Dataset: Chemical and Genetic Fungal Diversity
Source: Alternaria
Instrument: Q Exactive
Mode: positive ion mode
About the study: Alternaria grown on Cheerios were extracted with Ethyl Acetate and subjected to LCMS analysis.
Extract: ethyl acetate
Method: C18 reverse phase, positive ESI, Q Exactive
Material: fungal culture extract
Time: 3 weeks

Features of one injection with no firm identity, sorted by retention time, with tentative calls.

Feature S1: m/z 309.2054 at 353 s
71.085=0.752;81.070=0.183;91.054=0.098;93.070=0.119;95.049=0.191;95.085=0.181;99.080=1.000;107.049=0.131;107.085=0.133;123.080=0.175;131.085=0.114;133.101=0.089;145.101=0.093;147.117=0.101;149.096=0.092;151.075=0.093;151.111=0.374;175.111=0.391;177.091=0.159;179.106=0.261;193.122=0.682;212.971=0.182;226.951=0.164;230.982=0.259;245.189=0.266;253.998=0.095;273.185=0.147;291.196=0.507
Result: A weak lead: FA 18:4;O2, C18H28O4, [M+H]+. (p = 0.67).
Annotated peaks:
- 71.085 = C5H11+
- 81.070 = C6H9+
- 91.054 = C7H7+
- 93.070 = C7H9+
- 95.049 = C6H7O+
- 95.085 = C7H11+
- 99.080 = C6H11O+
- 107.049 = C7H7O+
- 107.085 = C8H11+
- 123.080 = C8H11O+
- 131.085 = C10H11+
- 133.101 = C10H13+
- 145.101 = C11H13+
- 147.117 = C11H15+
- 149.096 = C10H13O+
- 151.075 = C9H11O2+
- 151.111 = C10H15O+
- 175.111 = C12H15O+
- 177.091 = C11H13O2+
- 179.106 = C11H15O2+
- 193.122 = C12H17O2+
- 245.189 = C17H25O+ (CH2O2 + H2O lost)
- 273.185 = C18H25O2+ (2 H2O lost)
- 291.196 = C18H27O3+ (H2O lost)

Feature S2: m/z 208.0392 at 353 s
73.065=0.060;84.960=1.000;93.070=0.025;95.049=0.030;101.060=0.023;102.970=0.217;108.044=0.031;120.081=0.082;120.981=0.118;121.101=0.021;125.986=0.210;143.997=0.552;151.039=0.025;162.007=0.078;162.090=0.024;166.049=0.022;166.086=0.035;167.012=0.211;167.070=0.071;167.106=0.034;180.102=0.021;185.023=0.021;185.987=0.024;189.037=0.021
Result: Likely inorganic or metal-containing ion. This scan alone may not settle the call. (p = 0.78)

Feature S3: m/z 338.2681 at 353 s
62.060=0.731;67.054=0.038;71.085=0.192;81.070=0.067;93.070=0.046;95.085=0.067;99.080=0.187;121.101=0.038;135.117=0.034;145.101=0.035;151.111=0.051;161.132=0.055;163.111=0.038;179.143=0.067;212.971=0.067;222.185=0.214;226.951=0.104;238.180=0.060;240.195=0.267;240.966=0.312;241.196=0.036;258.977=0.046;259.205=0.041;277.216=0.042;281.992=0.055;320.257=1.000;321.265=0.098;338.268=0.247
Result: Probably NAE 18:3;O, C20H35NO3, as [M+H]+. (p = 0.82).
Annotated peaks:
- 62.060 = C2H8NO+
- 71.085 = C5H11+
- 81.070 = C6H9+
- 93.070 = C7H9+
- 95.085 = C7H11+
- 99.080 = C6H11O+
- 151.111 = C10H15O+
- 161.132 = C12H17+
- 179.143 = C12H19O+
- 222.185 = C14H24NO+
- 238.180 = C14H24NO2+
- 240.195 = C14H26NO2+ (C6H10O lost)
- 259.205 = C18H27O+ (C2H9NO2 lost)
- 277.216 = C18H29O2+ (C2H7NO lost)
- 320.257 = C20H34NO2+ (H2O lost)
- 338.268 = C20H36NO3+ (precursor)

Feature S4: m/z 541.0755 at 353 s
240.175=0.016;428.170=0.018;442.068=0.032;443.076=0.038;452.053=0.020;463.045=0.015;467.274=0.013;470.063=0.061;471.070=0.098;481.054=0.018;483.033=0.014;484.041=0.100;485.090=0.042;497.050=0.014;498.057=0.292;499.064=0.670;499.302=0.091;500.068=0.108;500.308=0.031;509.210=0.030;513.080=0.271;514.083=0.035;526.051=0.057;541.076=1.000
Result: Likely formula C29H16O11 ([M+H]+, ion C29H17O11+). (p = 0.81).
Annotated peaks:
- 443.076 = C25H15O8+ (C4H2O3 lost)
- 471.070 = C26H15O9+ (C3H2O2 lost)
- 498.057 = C27H14O10+•
- 499.064 = C27H15O10+ (C2H2O lost)
- 513.080 = C28H17O10+ (CO lost)
- 541.076 = C29H17O11+ (precursor)

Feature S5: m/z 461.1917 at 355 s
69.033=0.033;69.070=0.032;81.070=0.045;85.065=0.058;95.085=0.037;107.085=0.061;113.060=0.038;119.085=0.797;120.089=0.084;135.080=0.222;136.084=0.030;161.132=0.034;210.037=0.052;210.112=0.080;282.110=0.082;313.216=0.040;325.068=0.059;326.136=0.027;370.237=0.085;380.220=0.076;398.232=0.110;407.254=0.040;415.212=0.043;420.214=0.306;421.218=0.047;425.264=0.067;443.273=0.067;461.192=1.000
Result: Likely formula C26H30O6 ([M+Na]+, ion C26H30NaO6+). This scan alone may not settle the call. (p = 0.72).
Annotated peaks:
- 69.033 = C4H5O+
- 69.070 = C5H9+
- 81.070 = C6H9+
- 85.065 = C5H9O+
- 95.085 = C7H11+
- 107.085 = C8H11+
- 113.060 = C6H9O2+
- 119.085 = C9H11+
- 135.080 = C9H11O+
- 161.132 = C12H17+
- 282.110 = C14H18O6+•
- 325.068 = C16H14NaO6+
- 461.192 = C26H30NaO6+ (precursor)

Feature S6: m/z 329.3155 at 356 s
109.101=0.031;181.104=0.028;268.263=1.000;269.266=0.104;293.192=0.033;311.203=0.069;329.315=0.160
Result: Likely N,N-dimethyl-3-(tetradecanoylamino)propan-1-amine oxide, CCCCCCCCCCCCCC(=O)NCCC[N+](C)(C)[O-] or a close isomer (C19H40N2O2, [M+H]+). Likely class: Fatty Acyls. (p = 0.71).
Possible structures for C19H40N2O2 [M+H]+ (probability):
- 0.71 N,N-dimethyl-3-(tetradecanoylamino)propan-1-amine oxide, CCCCCCCCCCCCCC(=O)NCCC[N+](C)(C)[O-]
- 0.29 other
Annotated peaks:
- 268.263 = C17H34NO+ (C2H7NO lost)
- 329.315 = C19H41N2O2+ (precursor)

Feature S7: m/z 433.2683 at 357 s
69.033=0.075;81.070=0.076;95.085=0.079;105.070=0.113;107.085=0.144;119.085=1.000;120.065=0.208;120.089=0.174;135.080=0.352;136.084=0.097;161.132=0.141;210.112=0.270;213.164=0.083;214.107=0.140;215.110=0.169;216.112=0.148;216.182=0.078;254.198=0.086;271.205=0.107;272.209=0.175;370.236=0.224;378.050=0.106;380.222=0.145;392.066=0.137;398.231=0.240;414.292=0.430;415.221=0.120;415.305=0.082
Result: Tentative composition C24H37N2O5+. This scan alone may not settle the call. (p = 0.72).
Annotated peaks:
- 69.033 = C4H5O+
- 81.070 = C6H9+
- 95.085 = C7H11+
- 105.070 = C8H9+
- 107.085 = C8H11+
- 119.085 = C9H11+
- 120.065 = C4H10NO3+
- 135.080 = C9H11O+
- 161.132 = C12H17+
- 210.112 = C11H16NO3+
- 213.164 = C16H21+
- 214.107 = C10H16NO4+
- 271.205 = C19H27O+
- 380.222 = C24H30NO3+ (2 H2O + NH3 lost)
- 398.231 = C24H32NO4+ (H2O + NH3 lost)

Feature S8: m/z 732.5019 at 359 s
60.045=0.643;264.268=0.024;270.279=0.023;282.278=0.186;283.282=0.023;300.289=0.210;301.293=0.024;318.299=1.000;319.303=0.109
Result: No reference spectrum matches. Ranked ion formulas (unconfirmed): C42H70NO9+ (85% of fragment height). The first would be C42H69NO9 as [M+H]+. If C42H70NO9+: main product ions: 318.299 C18H40NO3+, 300.289 C18H38NO2+, 282.278 C18H36NO+, 60.045 C2H6NO+.

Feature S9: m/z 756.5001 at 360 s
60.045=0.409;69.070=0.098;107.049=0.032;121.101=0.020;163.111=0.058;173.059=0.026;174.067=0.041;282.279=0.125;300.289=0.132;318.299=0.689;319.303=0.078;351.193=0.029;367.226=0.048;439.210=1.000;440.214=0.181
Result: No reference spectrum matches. No confident formula. By mass alone: 163.111 C11H15O+, 69.070 C5H9+, 60.045 C2H6NO+.

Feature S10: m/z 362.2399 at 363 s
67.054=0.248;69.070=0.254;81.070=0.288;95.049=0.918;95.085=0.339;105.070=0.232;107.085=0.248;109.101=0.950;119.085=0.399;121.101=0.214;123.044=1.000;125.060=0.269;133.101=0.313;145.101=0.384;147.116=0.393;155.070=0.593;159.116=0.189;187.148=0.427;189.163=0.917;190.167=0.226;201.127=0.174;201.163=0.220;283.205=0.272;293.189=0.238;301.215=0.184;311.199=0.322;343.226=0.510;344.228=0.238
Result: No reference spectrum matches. No confident formula. By mass alone: 159.116 C12H15+, 155.070 C8H11O3+, 147.116 C11H15+, 145.101 C11H13+, 133.101 C10H13+, 125.060 C7H9O2+, 123.044 C7H7O2+, 121.101 C9H13+, 119.085 C9H11+, 109.101 C8H13+, 107.085 C8H11+, 105.070 C8H9+, 95.085 C7H11+, 95.049 C6H7O+, 81.070 C6H9+, 69.070 C5H9+, 67.054 C5H7+.

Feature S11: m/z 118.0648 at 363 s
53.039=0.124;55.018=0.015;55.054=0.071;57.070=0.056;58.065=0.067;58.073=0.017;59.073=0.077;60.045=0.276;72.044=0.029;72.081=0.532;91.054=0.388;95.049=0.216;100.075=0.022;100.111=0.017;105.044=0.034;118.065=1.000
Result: Tentative composition C8H8N+.

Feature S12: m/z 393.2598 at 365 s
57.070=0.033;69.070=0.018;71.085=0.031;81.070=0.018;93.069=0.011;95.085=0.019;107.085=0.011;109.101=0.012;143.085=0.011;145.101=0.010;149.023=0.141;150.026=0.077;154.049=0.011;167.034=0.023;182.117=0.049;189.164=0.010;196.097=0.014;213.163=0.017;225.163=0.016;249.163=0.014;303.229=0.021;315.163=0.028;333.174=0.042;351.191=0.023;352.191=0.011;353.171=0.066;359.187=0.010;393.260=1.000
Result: Tentative composition C21H38NaO5+. This scan alone may not settle the call.

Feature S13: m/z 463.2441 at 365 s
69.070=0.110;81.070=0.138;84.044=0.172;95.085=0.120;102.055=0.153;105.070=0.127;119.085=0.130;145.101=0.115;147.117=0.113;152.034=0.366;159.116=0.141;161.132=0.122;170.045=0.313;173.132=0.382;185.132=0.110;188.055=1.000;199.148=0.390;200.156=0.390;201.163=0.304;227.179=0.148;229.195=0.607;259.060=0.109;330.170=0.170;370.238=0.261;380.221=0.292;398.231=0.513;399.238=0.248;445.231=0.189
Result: Tentative composition C24H35N2O7+. (p = 0.56).
Annotated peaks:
- 69.070 = C5H9+
- 81.070 = C6H9+
- 84.044 = C4H6NO+
- 95.085 = C7H11+
- 102.055 = C4H8NO2+
- 105.070 = C8H9+
- 119.085 = C9H11+
- 145.101 = C11H13+
- 147.117 = C11H15+
- 152.034 = C7H6NO3+
- 159.116 = C12H15+
- 161.132 = C12H17+
- 170.045 = C7H8NO4+
- 173.132 = C13H17+
- 185.132 = C14H17+
- 188.055 = C7H10NO5+
- 199.148 = C15H19+
- 200.156 = C15H20+•
- 201.163 = C15H21+
- 227.179 = C17H23+
- 229.195 = C17H25+
- 259.060 = C14H11O5+
- 330.170 = C19H24NO4+
- 370.238 = C23H32NO3+ (CH3NO4 lost)
- 445.231 = C24H33N2O6+ (H2O lost)

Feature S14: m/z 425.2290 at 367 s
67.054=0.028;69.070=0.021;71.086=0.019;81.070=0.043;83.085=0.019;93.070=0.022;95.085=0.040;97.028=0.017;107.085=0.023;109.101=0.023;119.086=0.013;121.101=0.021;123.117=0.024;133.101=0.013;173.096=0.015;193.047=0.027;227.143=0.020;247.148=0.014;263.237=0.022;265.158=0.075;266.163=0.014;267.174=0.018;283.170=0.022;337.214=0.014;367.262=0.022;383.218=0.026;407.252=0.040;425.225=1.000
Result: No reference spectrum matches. Ranked ion formulas (unconfirmed): C24H34NaO5+ (85% of fragment height). Losses from the precursor: C2H2O to 383.218. By mass alone: 133.101 C10H13+, 123.117 C9H15+, 121.101 C9H13+, 119.086 C9H11+, 109.101 C8H13+, 107.085 C8H11+, 97.028 C5H5O2+, 95.085 C7H11+, 93.070 C7H9+, 83.085 C6H11+, 81.070 C6H9+, 71.086 C5H11+, 69.070 C5H9+, 67.054 C5H7+.

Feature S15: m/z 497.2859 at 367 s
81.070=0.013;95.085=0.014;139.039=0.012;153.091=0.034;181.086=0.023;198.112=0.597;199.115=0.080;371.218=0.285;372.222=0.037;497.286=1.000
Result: The ion is C28H42NaO6+. Another ion of the same compound would help confirm this.

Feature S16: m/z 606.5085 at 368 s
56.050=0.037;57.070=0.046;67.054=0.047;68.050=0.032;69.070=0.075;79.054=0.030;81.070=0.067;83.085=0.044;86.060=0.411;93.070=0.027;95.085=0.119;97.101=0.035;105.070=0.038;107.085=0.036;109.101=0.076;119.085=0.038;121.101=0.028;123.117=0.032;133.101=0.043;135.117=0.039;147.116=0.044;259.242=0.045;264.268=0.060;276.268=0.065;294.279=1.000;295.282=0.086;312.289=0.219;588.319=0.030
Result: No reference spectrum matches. Ranked ion formulas (unconfirmed): C37H68NO5+ (95% of fragment height). If C37H68NO5+: assigned ions: 312.289 C19H38NO2+, 294.279 C19H36NO+, 276.268 C19H34N+, 264.268 C18H34N+, 259.242 C19H31+, 147.116 C11H15+, 133.101 C10H13+, 109.101 C8H13+, 95.085 C7H11+, 83.085 C6H11+, 81.070 C6H9+, 69.070 C5H9+, 67.054 C5H7+, 57.070 C4H9+.

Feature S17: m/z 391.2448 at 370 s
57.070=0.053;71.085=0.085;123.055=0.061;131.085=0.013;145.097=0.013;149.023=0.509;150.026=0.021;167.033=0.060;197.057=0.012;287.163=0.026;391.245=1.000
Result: Likely formula C21H36O5 ([M+Na]+, ion C21H36NaO5+). This scan alone may not settle the call. (p = 0.88).
Annotated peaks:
- 57.070 = C4H9+
- 71.085 = C5H11+
- 149.023 = C8H5O3+
- 167.033 = C8H7O4+
- 391.245 = C21H36NaO5+ (precursor)

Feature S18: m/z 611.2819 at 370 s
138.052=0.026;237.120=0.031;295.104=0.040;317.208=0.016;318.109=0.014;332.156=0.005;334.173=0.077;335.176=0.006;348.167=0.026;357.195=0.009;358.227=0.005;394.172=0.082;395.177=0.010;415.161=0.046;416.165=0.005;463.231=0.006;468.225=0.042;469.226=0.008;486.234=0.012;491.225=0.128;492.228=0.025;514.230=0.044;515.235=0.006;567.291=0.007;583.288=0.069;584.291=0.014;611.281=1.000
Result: Tentative composition C33H40N4NaO6+. (p = 0.58).
Possible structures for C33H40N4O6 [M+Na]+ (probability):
- 0.13 CC(C)C1NC(=O)C2CCCN2C(=O)C(Cc2ccccc2)NC(=O)C(Cc2ccccc2)OC(=O)C2CCCN2C1=O (in silico)
- 0.87 other
Annotated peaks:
- 138.052 = C5H9NNaO2+
- 237.120 = C10H18N2NaO3+
- 295.104 = C15H16N2NaO3+
- 317.208 = C18H30NaO3+
- 334.173 = C15H25N3NaO4+
- 348.167 = C19H23N3NaO2+
- 357.195 = C24H25N2O+
- 358.227 = C24H28N3+
- 394.172 = C20H25N3NaO4+
- 463.231 = C24H32N4NaO4+
- 468.225 = C27H31N3NaO3+
- 486.234 = C27H33N3NaO4+
- 491.225 = C25H32N4NaO5+
- 514.230 = C28H33N3NaO5+ (C5H7NO lost)
- 583.288 = C32H40N4NaO5+ (CO lost)
- 611.281 = C33H40N4NaO6+ (precursor)

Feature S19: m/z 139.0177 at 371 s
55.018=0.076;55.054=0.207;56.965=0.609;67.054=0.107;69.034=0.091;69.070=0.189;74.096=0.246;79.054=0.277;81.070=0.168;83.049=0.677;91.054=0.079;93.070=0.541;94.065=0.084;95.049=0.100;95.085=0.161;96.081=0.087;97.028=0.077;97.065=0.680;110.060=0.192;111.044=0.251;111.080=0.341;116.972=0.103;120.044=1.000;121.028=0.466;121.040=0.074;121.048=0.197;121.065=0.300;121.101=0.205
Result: Reads as calcium adduct ion (CaC4H7N2O+). This scan alone may not settle the call. (p = 0.77)
